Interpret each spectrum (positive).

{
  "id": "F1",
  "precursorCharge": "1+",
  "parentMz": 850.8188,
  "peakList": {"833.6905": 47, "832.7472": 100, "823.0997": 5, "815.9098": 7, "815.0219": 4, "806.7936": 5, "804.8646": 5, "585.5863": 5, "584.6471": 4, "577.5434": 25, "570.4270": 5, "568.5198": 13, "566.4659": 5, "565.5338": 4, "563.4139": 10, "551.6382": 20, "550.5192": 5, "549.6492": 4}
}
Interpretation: Ion formula probably C54H108NO5+. A better scan would help confirm this. Retention 1779 s.

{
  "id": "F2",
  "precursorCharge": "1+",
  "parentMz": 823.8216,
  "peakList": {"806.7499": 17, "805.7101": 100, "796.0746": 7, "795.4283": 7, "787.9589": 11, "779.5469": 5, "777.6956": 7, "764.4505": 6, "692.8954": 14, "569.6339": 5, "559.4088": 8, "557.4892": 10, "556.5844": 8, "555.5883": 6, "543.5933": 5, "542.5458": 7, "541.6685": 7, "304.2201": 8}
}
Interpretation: Ion formula probably C52H107N2O4+. A better scan would help confirm this. Retention 1799 s.

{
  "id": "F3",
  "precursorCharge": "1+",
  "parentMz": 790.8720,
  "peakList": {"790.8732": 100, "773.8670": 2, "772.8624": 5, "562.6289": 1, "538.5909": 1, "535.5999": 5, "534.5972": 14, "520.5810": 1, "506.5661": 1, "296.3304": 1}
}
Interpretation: [M+H]+ of C54H111NO; a weak lead is N,N-dioctadecyloctadecan-1-amine oxide, CCCCCCCCCCCCCCCCCC[N+]([O-])(CCCCCCCCCCCCCCCCCC)CCCCCCCCCCCCCCCCCC or something close to it. (p = 0.60). Retention 1795 s.
Ranked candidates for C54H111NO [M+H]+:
N,N-dioctadecyloctadecan-1-amine oxide, CCCCCCCCCCCCCCCCCC[N+]([O-])(CCCCCCCCCCCCCCCCCC)CCCCCCCCCCCCCCCCCC (0.60)
not listed (0.40)
Fragment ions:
m/z 296.3304 C20H42N+
m/z 520.5810 C36H74N+
m/z 534.5972 C37H76N+
m/z 538.5909 C36H76NO+
m/z 562.6289 C39H80N+
m/z 772.8624 C54H110N+ (H2O lost)
m/z 790.8732 precursor

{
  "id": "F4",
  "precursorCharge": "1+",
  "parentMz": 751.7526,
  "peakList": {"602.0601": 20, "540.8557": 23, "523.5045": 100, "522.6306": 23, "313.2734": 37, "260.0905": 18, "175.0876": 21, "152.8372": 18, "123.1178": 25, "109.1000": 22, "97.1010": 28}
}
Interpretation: Ion formula probably C49H99O4+. (p = 0.72). Retention 1782 s.
Fragment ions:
m/z 97.1010 C7H13+
m/z 109.1000 C8H13+
m/z 313.2734 C19H37O3+
m/z 523.5045 C34H67O3+

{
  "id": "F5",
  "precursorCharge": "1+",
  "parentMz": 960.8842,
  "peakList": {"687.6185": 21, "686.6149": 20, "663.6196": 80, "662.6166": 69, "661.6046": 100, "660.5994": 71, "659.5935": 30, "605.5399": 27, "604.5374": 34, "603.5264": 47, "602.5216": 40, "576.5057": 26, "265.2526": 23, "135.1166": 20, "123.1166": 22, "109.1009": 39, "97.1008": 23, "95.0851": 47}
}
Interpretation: Ion formula probably C61H116NO6+. What was isolated is the M+2 isotope of that ion. Retention 1785 s.

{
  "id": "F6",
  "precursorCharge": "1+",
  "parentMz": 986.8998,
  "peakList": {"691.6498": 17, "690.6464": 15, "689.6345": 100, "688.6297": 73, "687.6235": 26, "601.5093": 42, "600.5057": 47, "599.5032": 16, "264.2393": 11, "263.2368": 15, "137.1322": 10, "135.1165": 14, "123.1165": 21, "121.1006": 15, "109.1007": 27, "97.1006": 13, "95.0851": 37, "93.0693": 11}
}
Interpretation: Ion formula probably C63H118NO6+. What was isolated is the M+2 isotope of that ion. Retention 1793 s.

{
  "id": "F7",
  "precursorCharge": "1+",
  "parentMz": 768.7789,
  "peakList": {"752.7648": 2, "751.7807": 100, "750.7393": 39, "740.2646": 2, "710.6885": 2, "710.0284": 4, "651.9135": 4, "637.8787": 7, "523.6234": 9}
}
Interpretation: Ion formula probably C49H102NO4+. Another ion of the same compound would help confirm this. Retention 1784 s.

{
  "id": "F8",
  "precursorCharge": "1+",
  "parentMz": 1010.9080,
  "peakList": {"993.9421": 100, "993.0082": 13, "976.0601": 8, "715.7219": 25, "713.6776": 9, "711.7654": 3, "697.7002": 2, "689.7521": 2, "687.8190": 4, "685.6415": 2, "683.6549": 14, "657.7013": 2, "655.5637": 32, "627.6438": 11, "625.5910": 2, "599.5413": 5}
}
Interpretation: Composition C65H120NO6+; not identified further. Retention 1792 s.

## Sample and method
Source given for the study: soil microbial community
Mass spectrometer: LTQ Orbitrap Velos Pro
Treatment: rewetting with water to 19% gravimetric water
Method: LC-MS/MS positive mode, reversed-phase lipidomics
Material: arid grassland soil
Time: 10 min after wet-up
Dataset: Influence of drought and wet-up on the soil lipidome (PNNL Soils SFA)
Tags: soil lipidomics, drought, wet-up
